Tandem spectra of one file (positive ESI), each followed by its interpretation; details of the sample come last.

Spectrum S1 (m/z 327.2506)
strong (>30%): 327.250 [C17H36NaO4+ precursor]
medium (5-30%): 268.263 100.076 99.092 95.085 [C7H11+]
weak (<5%): 299.305 217.195 [C16H25+] 135.117 [C10H15+] 133.101 [C10H13+] 133.086 123.117 [C9H15+] 121.101 [C9H13+] 119.085 [C9H11+] 117.102 111.117 [C8H15+] 109.101 [C8H13+] 107.085 [C8H11+] 101.060 [C5H9O2+] 97.101 [C7H13+] 89.060 83.085 [C6H11+] 81.070 [C6H9+] 76.039 71.086 [C5H11+] 69.070 [C5H9+] 67.054 [C5H7+] 57.070 [C4H9+] 55.055 [C4H7+]
Call: Ion formula C17H36NaO4+; adduct and structure open. Another ion of the same compound would help confirm this. RT = 413 s

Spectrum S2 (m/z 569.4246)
strong (>30%): 133.086 [C6H13O3+] 89.060 [C4H9O2+]
medium (5-30%): 227.200 [C14H27O2+] 177.112 [C8H17O4+] 130.086 117.091 [C6H13O2+] 87.044 [C4H7O2+] 85.101 [C6H13+] 73.065 [C4H9O+] 71.086 [C5H11+] 59.049 [C3H7O+] 57.070 [C4H9+]
weak (<5%): 243.232 221.138 175.097 173.153 155.179 131.070 121.065 109.101 107.070 99.117 97.101 [C7H13+] 95.085 90.063 83.085 [C6H11+] 81.070 69.070
Call: Tentatively CCCCCCCCCCCOCCOCCOCCOCCOCCOCCOCCOCCOCCO or a related isomer (C29H60O10, [M+H]+). RT = 413 s.
Chance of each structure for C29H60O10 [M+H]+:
- CCCCCCCCCCCOCCOCCOCCOCCOCCOCCOCCOCCOCCO, p=52%
- not listed, p=48%

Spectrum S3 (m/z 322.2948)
strong (>30%): 151.096 [C6H15O4+] 98.984 89.060 85.101 [C6H13+] 71.086 [C5H11+] 57.070 [C4H9+]
medium (5-30%): 305.269 [C17H37O4+] 133.086 130.086 107.070 [C4H11O3+] 99.117 [C7H15+] 59.049 [C3H7O+]
weak (<5%): 306.272 243.232 199.206 152.100 141.164 109.101 97.101 95.085 90.063 83.086 81.070 73.028 69.070
Call: Likely 2-[2-(2-undecoxyethoxy)ethoxy]ethanol, CCCCCCCCCCCOCCOCCOCCO or a close isomer (C17H36O4, [M+NH4]+). Class: Organooxygen compounds. RT = 414 s.
Chance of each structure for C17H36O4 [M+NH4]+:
- 2-[2-(2-undecoxyethoxy)ethoxy]ethanol, CCCCCCCCCCCOCCOCCOCCO, p=71%
- not listed, p=29%

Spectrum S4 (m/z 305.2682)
strong (>30%): 151.096 [C6H15O4+] 89.060 85.101 [C6H13+] 71.086 [C5H11+] 57.070 [C4H9+]
medium (5-30%): 133.086 130.086 107.070 [C4H11O3+] 59.049 [C3H7O+]
weak (<5%): 113.060 99.117 [C7H15+] 97.101 90.063 83.085
Call: Likely 2-[2-(2-undecoxyethoxy)ethoxy]ethanol, CCCCCCCCCCCOCCOCCOCCO or a close isomer (C17H36O4, [M+H]+). RT = 414 s.
Chance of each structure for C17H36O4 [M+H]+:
- 2-[2-(2-undecoxyethoxy)ethoxy]ethanol, CCCCCCCCCCCOCCOCCOCCO, p=71%
- 2-[2-[2-(2-methyldecoxy)ethoxy]ethoxy]ethanol, CCCCCCCCC(C)COCCOCCOCCO, p=4%
- not listed, p=25%

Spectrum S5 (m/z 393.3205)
strong (>30%): 133.086 89.060 85.101 [C6H13+] 71.086 [C5H11+] 57.070 [C4H9+]
medium (5-30%): 239.149 [C10H23O6+] 195.123 [C8H19O5+] 177.112 130.086
weak (<5%): 393.319 [C21H45O6+ precursor] 151.096 149.023 127.112 107.070 99.117 [C7H15+] 97.101 90.063 87.044 83.086 73.065 69.070 59.049
Call: Likely 2-[2-[2-[2-(2-undecoxyethoxy)ethoxy]ethoxy]ethoxy]ethanol, CCCCCCCCCCCOCCOCCOCCOCCOCCO or a close isomer (C21H44O6, [M+H]+). RT = 414 s.
Chance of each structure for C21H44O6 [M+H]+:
- 2-[2-[2-[2-(2-undecoxyethoxy)ethoxy]ethoxy]ethoxy]ethanol, CCCCCCCCCCCOCCOCCOCCOCCOCCO, p=70%
- not listed, p=30%

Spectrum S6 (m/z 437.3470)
strong (>30%): 133.086 [C6H13O3+] 89.060 [C4H9O2+] 57.070 [C4H9+]
medium (5-30%): 283.175 [C12H27O7+] 177.112 [C8H17O4+] 130.086 85.101 [C6H13+] 73.065 [C4H9O+] 71.086 [C5H11+]
weak (<5%): 243.232 239.149 195.123 155.179 117.091 107.070 99.117 97.101 95.085 90.063 87.044 83.085 81.070 69.070 67.054
Call: Tentatively CCCCCCCCCCCOCCOCCOCCOCCOCCOCCO or a related isomer (C23H48O7, [M+H]+). RT = 415 s.
Chance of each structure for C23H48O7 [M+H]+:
- CCCCCCCCCCCOCCOCCOCCOCCOCCOCCO, p=60%
- not listed, p=40%

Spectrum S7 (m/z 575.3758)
strong (>30%): 575.375 [C28H56NaO10+ precursor]
weak (<5%): 557.328 541.335 540.319 539.318 455.334 [C24H48NaO6+] 375.198 [C16H32NaO8+] 371.243 370.229 369.227 227.127 [C12H19O4+] 189.112 [C9H17O4+] 133.086 [C6H13O3+] 125.096 [C8H13O+] 123.080 [C8H11O+] 111.044 [C6H7O2+] 109.101 [C8H13+] 107.085 [C8H11+] 97.101 [C7H13+] 95.085 [C7H11+] 89.060 [C4H9O2+] 83.085 [C6H11+] 81.070 [C6H9+] 71.086 [C5H11+] 69.070 [C5H9+] 67.054 [C5H7+] 59.049 [C3H7O+] 57.070 [C4H9+]
Call: Likely formula C28H56O10 ([M+Na]+, ion C28H56NaO10+). RT = 416 s

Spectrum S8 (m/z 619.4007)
strong (>30%): 619.402 [C30H60NaO11+ precursor]
medium (5-30%): 499.360 [C26H52NaO7+]
weak (<5%): 500.363 469.315 [C24H46NaO7+] 455.297 [C23H44NaO7+] 419.226 [C18H36NaO9+] 331.138 [C15H23O8+] 227.127 [C12H19O4+] 213.112 [C11H17O4+] 203.091 [C9H15O5+] 189.111 [C9H17O4+] 185.081 [C9H13O4+] 143.070 [C7H11O3+] 133.086 [C6H13O3+] 129.055 [C6H9O3+] 125.096 [C8H13O+] 121.101 [C9H13+] 111.044 [C6H7O2+] 109.101 [C8H13+] 97.101 [C7H13+] 95.085 [C7H11+] 89.060 [C4H9O2+] 87.044 [C4H7O2+] 83.086 [C6H11+] 81.070 [C6H9+] 71.086 [C5H11+] 69.070 [C5H9+] 57.070 [C4H9+]
Call: Tentative composition C30H60NaO11+. Another ion of the same compound would help confirm this. RT = 417 s

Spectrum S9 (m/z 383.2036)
strong (>30%): 383.203 [C18H32NaO7+ precursor]
medium (5-30%): 327.141 [C14H24NaO7+] 237.221 [C16H29O+] 219.211 [C16H27+] 147.065 [C6H11O4+] 135.117 [C10H15+] 129.054 [C6H9O3+] 111.044 [C6H7O2+] 109.101 [C8H13+] 101.060 [C5H9O2+] 95.085 [C7H11+] 83.085 [C6H11+] 83.049 [C5H7O+] 81.070 [C6H9+] 69.070 [C5H9+] 67.054 [C5H7+] 57.070 [C4H9+] 55.055 [C4H7+]
weak (<5%): 267.120 [C12H20NaO5+] 149.132 [C11H17+] 125.096 [C8H13O+] 123.117 [C9H15+] 121.101 [C9H13+] 107.085 [C8H11+] 100.076 97.101 [C7H13+] 93.070 [C7H9+] 71.086 [C5H11+]
Call: [M+Na]+ of C18H32O7, probably Tributyl citrate, CCCCOC(=O)CC(O)(CC(=O)OCCCC)C(=O)OCCCC. This scan alone may not settle the call. RT = 418 s.
Chance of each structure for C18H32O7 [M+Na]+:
- Tributyl citrate, CCCCOC(=O)CC(O)(CC(=O)OCCCC)C(=O)OCCCC, p=75%
- tris(2-methylpropyl) 2-hydroxypropane-1,2,3-tricarboxylate, CC(C)COC(=O)CC(O)(CC(=O)OCC(C)C)C(=O)OCC(C)C, p=5%
- not listed, p=20%

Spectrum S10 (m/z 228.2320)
strong (>30%): 228.232 [C14H30NO+ precursor]
medium (5-30%): 102.091 [C5H12NO+] 88.076 [C4H10NO+] 57.070 [C4H9+]
weak (<5%): 211.205 [C14H27O+] 193.158 175.148 163.965 147.116 133.101 130.123 [C7H16NO+] 119.975 116.107 [C6H14NO+] 111.080 [C7H11O+] 109.101 [C8H13+] 107.086 [C8H11+] 97.101 [C7H13+] 97.065 [C6H9O+] 95.085 [C7H11+] 85.101 [C6H13+] 83.085 [C6H11+] 81.070 [C6H9+] 74.060 [C3H8NO+] 71.086 [C5H11+] 71.049 [C4H7O+] 69.070 [C5H9+] 67.054 [C5H7+] 55.054 [C4H7+]
Call: Likely Tetradecanamide, CCCCCCCCCCCCCC(N)=O or a close isomer (C14H29NO, [M+H]+). RT = 418 s.
Chance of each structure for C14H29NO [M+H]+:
- Tetradecanamide, CCCCCCCCCCCCCC(N)=O, p=90%
- not listed, p=10%

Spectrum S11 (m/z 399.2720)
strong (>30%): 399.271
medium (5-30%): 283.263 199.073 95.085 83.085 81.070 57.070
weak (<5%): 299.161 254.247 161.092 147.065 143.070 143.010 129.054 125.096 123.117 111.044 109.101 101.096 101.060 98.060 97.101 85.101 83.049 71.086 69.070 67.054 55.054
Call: Fragments with one fitting formula: 161.092 C6H13N2O3+, 147.065 C6H11O4+, 143.070 C7H11O3+, 129.054 C6H9O3+, 125.096 C8H13O+, 123.117 C9H15+, 111.044 C6H7O2+, 109.101 C8H13+, 101.096 C6H13O+, 101.060 C5H9O2+, 98.060 C5H8NO+, 97.101 C7H13+, 95.085 C7H11+, 85.101 C6H13+, 83.085 C6H11+, 83.049 C5H7O+, 81.070 C6H9+, 71.086 C5H11+, 69.070 C5H9+, 67.054 C5H7+, 57.070 C4H9+, 55.054 C4H7+. RT = 418 s

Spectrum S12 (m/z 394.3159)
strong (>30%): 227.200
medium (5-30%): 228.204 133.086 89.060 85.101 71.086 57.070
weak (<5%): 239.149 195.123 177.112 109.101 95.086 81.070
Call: Likely formula C20H40O6 ([M+NH4]+, ion C20H44NO6+). Some main peaks are unassigned, so the spectrum may be mixed. RT = 419 s

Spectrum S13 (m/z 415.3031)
strong (>30%): 415.302 [C21H44NaO6+ precursor]
medium (5-30%): 372.310 280.263 227.128 217.143 [C11H21O4+] 203.128 [C10H19O4+] 189.112 [C9H17O4+] 139.112 [C9H15O+] 135.117 [C10H15+] 125.096 [C8H13O+] 121.101 [C9H13+] 109.101 [C8H13+] 107.085 [C8H11+] 97.101 [C7H13+] 95.085 [C7H11+] 83.085 [C6H11+] 81.070 [C6H9+] 69.070 [C5H9+] 67.054 [C5H7+] 55.054 [C4H7+]
weak (<5%): 245.175 [C13H25O4+] 153.127 [C10H17O+] 123.117 [C9H15+] 97.065 [C6H9O+] 93.070 [C7H9+] 71.086 [C5H11+] 60.045 57.070 [C4H9+]
Call: Likely formula C21H44O6 ([M+Na]+, ion C21H44NaO6+). Another ion of the same compound would help confirm this. RT = 419 s

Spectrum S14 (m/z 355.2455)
strong (>30%): 355.245 [C18H36NaO5+ precursor] 95.085 [C7H11+]
medium (5-30%): 337.274 337.215 263.237 [C18H31O+] 245.226 177.091 155.143 [C10H19O+] 135.117 [C10H15+] 133.101 [C10H13+] 123.117 [C9H15+] 121.101 [C9H13+] 115.039 [C5H7O3+] 111.117 [C8H15+] 109.101 [C8H13+] 107.085 [C8H11+] 97.101 [C7H13+] 93.070 [C7H9+] 87.044 [C4H7O2+] 85.101 [C6H13+] 83.085 [C6H11+] 81.070 [C6H9+] 71.086 [C5H11+] 69.070 [C5H9+] 67.054 [C5H7+] 57.070 [C4H9+] 55.055 [C4H7+]
weak (<5%): 119.085 [C9H11+]
Call: Tentative composition C18H36NaO5+. RT = 420 s

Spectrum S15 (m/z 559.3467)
strong (>30%): 415.232 [C21H35O8+] 397.222 [C21H33O7+] 371.242 [C20H35O6+] 227.128 [C12H19O4+] 189.112 [C9H17O4+] 125.096 [C8H13O+] 97.101 [C7H13+] 57.070 [C4H9+]
medium (5-30%): 541.337 [C29H49O9+] 369.226 [C20H33O6+] 245.138 [C12H21O5+] 171.101 [C9H15O3+] 153.091 [C9H13O2+] 135.080 [C9H11O+] 133.086 [C6H13O3+] 127.112 [C8H15O+] 109.101 [C8H13+] 107.085 [C8H11+] 101.060 [C5H9O2+] 95.085 [C7H11+] 93.070 [C7H9+] 89.060 [C4H9O2+] 83.085 [C6H11+] 81.070 [C6H9+] 71.086 [C5H11+] 67.054 [C5H7+] 59.049 [C3H7O+] 55.054 [C4H7+]
Call: Tentative composition C29H51O10+. RT = 420 s

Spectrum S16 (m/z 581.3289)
strong (>30%): 581.328 [C29H50NaO10+ precursor]
medium (5-30%): 437.214 [C21H34NaO8+] 393.224 [C20H34NaO6+] 227.127 [C12H19O4+] 211.094 [C9H16NaO4+] 125.096 [C8H13O+]
weak (<5%): 394.228 371.243 [C20H35O6+] 249.110 [C12H18NaO4+] 189.112 [C9H17O4+] 133.086 [C6H13O3+] 127.112 [C8H15O+] 109.101 [C8H13+] 107.085 [C8H11+] 101.060 [C5H9O2+] 97.101 [C7H13+] 95.085 [C7H11+] 93.070 [C7H9+] 89.060 [C4H9O2+] 87.044 [C4H7O2+] 85.101 [C6H13+] 83.085 [C6H11+] 81.070 [C6H9+] 71.086 [C5H11+] 69.070 [C5H9+] 67.054 [C5H7+] 59.049 [C3H7O+] 57.070 [C4H9+]
Call: Tentative composition C29H50NaO10+. RT = 420 s

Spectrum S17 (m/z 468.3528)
strong (>30%): 59.049 [C3H7O+]
medium (5-30%): 451.365 173.153 [C10H21O2+] 133.086 [C6H13O3+] 117.091 [C6H13O2+] 115.112 [C7H15O+] 97.101 [C7H13+] 95.085 [C7H11+] 89.060 [C4H9O2+] 87.044 [C4H7O2+] 85.101 [C6H13+] 83.085 [C6H11+] 81.070 [C6H9+] 71.086 [C5H11+] 69.070 [C5H9+] 57.070 [C4H9+]
weak (<5%): 468.351 [C23H50NO8+ precursor] 283.175 [C12H27O7+] 231.194 177.112 [C8H17O4+] 125.096 121.101 109.101 [C8H13+] 107.085 101.096 101.060 67.054 55.054
Call: Likely formula C23H46O8 ([M+NH4]+, ion C23H50NO8+). This scan alone may not settle the call. RT = 420 s.
Chance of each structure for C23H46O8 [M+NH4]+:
- CCCCCCCCCCCOCCOCCOCCOCCOCCOCC(=O)O, p=45%
- not listed, p=55%

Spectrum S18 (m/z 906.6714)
strong (>30%): 175.133 [C9H19O3+] 117.091 [C6H13O2+]
medium (5-30%): 233.174 [C12H25O4+] 115.075 [C6H11O2+] 101.096 [C6H13O+] 99.080 [C6H11O+] 87.044 [C4H7O2+]
weak (<5%): 291.216 158.117 [C8H16NO2+] 157.122 118.094 100.076 97.065 89.060 81.070
Call: [M+NH4]+ of C45H92O16, probably CC(O)COC(C)COC(C)COC(C)COC(C)COC(C)COC(C)COC(C)COC(C)COC(C)COC(C)COC(C)COC(C)COC(C)COC(C)CO. Class: Organooxygen compounds. RT = 421 s.
Chance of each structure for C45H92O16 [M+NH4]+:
- CC(O)COC(C)COC(C)COC(C)COC(C)COC(C)COC(C)COC(C)COC(C)COC(C)COC(C)COC(C)COC(C)COC(C)COC(C)CO, p=76%
- not listed, p=24%

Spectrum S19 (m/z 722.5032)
strong (>30%): 133.086 [C6H13O3+] 89.060 [C4H9O2+] 71.086 [C5H11+]
medium (5-30%): 722.501 [C37H72NO12+ precursor] 705.481 335.257 [C21H35O3+] 291.231 [C19H31O2+] 247.205 [C17H27O+] 177.112 [C8H17O4+] 175.097 [C8H15O4+] 165.091 [C10H13O2+] 149.096 [C10H13O+] 147.080 [C10H11O+] 131.070 [C6H11O3+] 130.086 121.065 [C8H9O+] 87.044 [C4H7O2+] 85.101 [C6H13+] 57.070 [C4H9+]
weak (<5%): 292.235 273.221 227.127 221.137 209.117 191.106 184.073 163.111 135.080
Call: Tentatively CCCCCCCCCc1ccc(OCCOCCOCCOCCOCCOCCOCCOCCOCCOCCOCCO)cc1 or a related isomer (C37H68O12, [M+NH4]+). RT = 422 s.
Chance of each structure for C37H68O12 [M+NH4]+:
- CCCCCCCCCc1ccc(OCCOCCOCCOCCOCCOCCOCCOCCOCCOCCOCCO)cc1, p=37%
- CCCCCCC(C)(C)c1ccc(OCCOCCOCCOCCOCCOCCOCCOCCOCCOCCOCCO)cc1, p=11%
- CCC(C)CCC(CC)c1ccc(OCCOCCOCCOCCOCCOCCOCCOCCOCCOCCOCCO)cc1, p=6%
- not listed, p=46%

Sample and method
Source given for the study: built environment
Acquired on: Q Exactive
Setting: office building
Material: metal surface swab
Extract: 50% ethanol
Method: C18 positive ESI Q Exactive Plus
Surface location: stair_handrail
Title: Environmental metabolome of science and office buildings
